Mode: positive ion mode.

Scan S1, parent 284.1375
110.0697;100[C5H8N3+]  130.0638;67[C9H8N+]  116.0694;30[C5H10NO2+]
223.1551;27  178.1339;19  251.1505;11
95.0586;8[C5H7N2+]  131.0671;6  138.0650;5[C6H8N3O+]
120.0797;4
[M+H]+ of C16H17N3O2; probably cyclo(L-Trp-L-Pro), O=C1NC(Cc2c[nH]c3ccccc23)C(=O)N2CCCC12 or a near isomer. Likely class: Carboxylic acids and derivatives. RT = 4.8 min.
Possible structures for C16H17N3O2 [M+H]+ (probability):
- cyclo(L-Trp-L-Pro), O=C1NC(Cc2c[nH]c3ccccc23)C(=O)N2CCCC12: 0.79
- something else: 0.21

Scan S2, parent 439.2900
229.1535;100[C11H21N2O3+]  129.1008;97[C6H13N2O+]  116.0692;93[C5H10NO2+]
215.1386;72[C13H17N3+•]  326.2074;64[C21H28NO2+]  110.0698;62[C5H8N3+]
120.0791;59[C8H10N+]  183.1488;58  104.0512;58
217.1334;53  244.1661;46  197.1645;42
144.0803;41[C10H10N+]  394.1954;39  225.1587;38[C12H21N2O2+]
211.1442;38  226.1545;36  439.2925;33[precursor]
Ion formula probably C22H39N4O5+. A better scan would help confirm this. RT = 4.9 min

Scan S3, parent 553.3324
326.2070;100  229.1540;39[C11H21N2O3+]  327.2100;17
200.1389;14  228.1338;5  230.1575;5
[M+H]+ of C26H44N6O7; a weak lead is CCC(C)C(NC(=O)C(N)CC(N)=O)C(=O)N1CCCC1C(=O)N1CCCC1C(=O)NC(CC(C)C)C(=O)O or something close to it. Likely class: Polypeptides. RT = 5.0 min.
Possible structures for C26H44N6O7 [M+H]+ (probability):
- CCC(C)C(NC(=O)C(N)CC(N)=O)C(=O)N1CCCC1C(=O)N1CCCC1C(=O)NC(CC(C)C)C(=O)O: 0.30
- CCC(C)C(NC(=O)C1CCCN1C(=O)C1CCCN1C(=O)C(NC(=O)C(N)CC(N)=O)C(C)CC)C(=O)O (in silico): 0.10
- something else: 0.60

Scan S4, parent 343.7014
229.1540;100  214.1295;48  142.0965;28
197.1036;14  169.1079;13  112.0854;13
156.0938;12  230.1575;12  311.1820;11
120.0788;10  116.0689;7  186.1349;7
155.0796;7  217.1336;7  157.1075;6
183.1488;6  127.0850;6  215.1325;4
Fragments with one fitting formula: 116.0689 C5H10NO2+, 112.0854 C5H10N3+. No formula scored well. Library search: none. RT = 5.1 min

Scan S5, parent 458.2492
110.0697;100[C5H8N3+]  183.1497;73  116.0686;66[C5H10NO2+]
129.1010;62[C6H13N2O+]  120.0791;56[C8H10N+]  155.0804;46[C7H11N2O2+]
211.1430;41[C11H19N2O2+]  430.2546;39[C21H32N7O3+ (loss of CO)]  212.1039;37
136.0741;35[C8H10NO+]  229.1543;35[C14H19N3+•]  130.0489;32[C5H8NO3+]
337.2259;29  226.1164;28[C10H16N3O3+]  458.2425;27[precursor]
365.2185;27[C21H27N5O+•]  301.1488;27[C15H19N5O2+•]  201.1223;27[C9H17N2O3+]
Ion formula probably C22H32N7O4+. A better scan would help confirm this. RT = 5.1 min

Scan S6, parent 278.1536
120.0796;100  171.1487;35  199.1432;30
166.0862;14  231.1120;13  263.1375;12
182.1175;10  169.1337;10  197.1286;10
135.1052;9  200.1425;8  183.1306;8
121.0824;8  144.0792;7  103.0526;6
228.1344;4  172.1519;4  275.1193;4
Fragments with one fitting formula: 171.1487 C9H19N2O+, 144.0792 C10H10N+, 120.0796 C8H10N+, 103.0526 C8H7+. No formula scored well. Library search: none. RT = 5.1 min

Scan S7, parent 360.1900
263.1381;100[C14H19N2O3+ (loss of C5H7NO)]  360.1933;41  120.0804;23[C8H10N+]
129.1009;22[C6H13N2O+]  126.0547;20[C6H8NO2+]  116.0692;20[C5H10NO2+]
144.0803;18[C10H10N+]  98.0572;17  110.0698;15[C5H8N3+]
136.0749;10[C8H10NO+]  130.0652;9  167.1197;9
217.1332;8  169.1325;8[C9H17N2O+]  264.1436;8
106.0503;7  158.0827;7  270.0869;6
Ion C19H26N3O4+, likely [M+H]+ of C19H25N3O4; structure open. A better scan would help confirm this. RT = 5.2 min.
Possible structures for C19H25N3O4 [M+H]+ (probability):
- Pro-Pro-Phe, O=C(O)C(Cc1ccccc1)NC(=O)C1CCCN1C(=O)C1CCCN1: 0.25
- Pro-Phe-Pro, O=C(NC(Cc1ccccc1)C(=O)N1CCCC1C(=O)O)C1CCCN1: 0.06
- Phe-Pro-Pro, NC(Cc1ccccc1)C(=O)N1CCCC1C(=O)N1CCCC1C(=O)O: 0.04
- something else: 0.65

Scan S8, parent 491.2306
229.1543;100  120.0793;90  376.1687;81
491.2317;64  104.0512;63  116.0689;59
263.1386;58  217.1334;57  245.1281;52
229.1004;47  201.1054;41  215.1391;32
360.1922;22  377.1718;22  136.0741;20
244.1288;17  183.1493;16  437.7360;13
Fragments with one fitting formula: 120.0793 C8H10N+, 116.0689 C5H10NO2+. No formula scored well. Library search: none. RT = 5.2 min

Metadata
Species: Xenorhabdus
Mass spectrometer: impact
Study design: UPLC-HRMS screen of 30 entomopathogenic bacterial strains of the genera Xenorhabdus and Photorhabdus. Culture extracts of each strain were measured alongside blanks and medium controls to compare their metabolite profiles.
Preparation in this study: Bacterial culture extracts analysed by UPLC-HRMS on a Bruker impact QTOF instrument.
Project: Xenorhabdus Photorhabdus GoetheUni
